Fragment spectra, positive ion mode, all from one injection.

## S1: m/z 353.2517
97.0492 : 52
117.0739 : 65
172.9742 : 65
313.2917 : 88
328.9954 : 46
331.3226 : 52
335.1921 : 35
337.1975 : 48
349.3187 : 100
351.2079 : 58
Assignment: Ion formula probably C22H34NaO2+. This ion alone may not settle the call. RT = 7.1 min

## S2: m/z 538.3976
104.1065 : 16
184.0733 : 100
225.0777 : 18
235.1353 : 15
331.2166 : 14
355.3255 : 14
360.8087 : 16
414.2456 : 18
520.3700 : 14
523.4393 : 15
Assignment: By mass alone: 104.1065 C5H14NO+. Commonly read as 104.1065 (choline), though other structures fit. RT = 7.2 min

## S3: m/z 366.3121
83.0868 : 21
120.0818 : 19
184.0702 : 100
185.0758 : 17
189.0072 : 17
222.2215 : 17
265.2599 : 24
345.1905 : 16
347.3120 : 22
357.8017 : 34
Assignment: By mass alone: 120.0818 C8H10N+, 83.0868 C6H11+. Commonly read as 120.0818 (phenylalanine immonium), though other structures fit. RT = 7.2 min

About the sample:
Organism or sample type: Homo sapiens
Instrument: maXis
Preparation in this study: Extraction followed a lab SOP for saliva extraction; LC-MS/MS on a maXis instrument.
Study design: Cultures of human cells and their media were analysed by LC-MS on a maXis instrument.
Sample metadata: method: maXis; material: cell culture
Title: Human cell cultures
Repository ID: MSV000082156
